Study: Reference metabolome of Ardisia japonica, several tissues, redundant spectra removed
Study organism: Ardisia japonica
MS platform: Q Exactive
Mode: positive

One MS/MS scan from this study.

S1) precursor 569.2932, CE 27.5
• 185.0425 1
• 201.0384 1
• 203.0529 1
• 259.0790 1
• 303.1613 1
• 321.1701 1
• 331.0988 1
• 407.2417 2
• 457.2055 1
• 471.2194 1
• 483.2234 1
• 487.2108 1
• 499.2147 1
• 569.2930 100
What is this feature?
Best ion formula, uncertain: C27H46NaO11+.
Peaks:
- 185.0425 = C6H10NaO5+
- 203.0529 = C6H12NaO6+
- 259.0790 = C9H16NaO7+
- 321.1701 = C18H25O5+
- 407.2417 = C21H36NaO6+
- 471.2194 = C21H36NaO10+
- 499.2147 = C22H36NaO11+
- 569.2930 = C27H46NaO11+ (precursor)
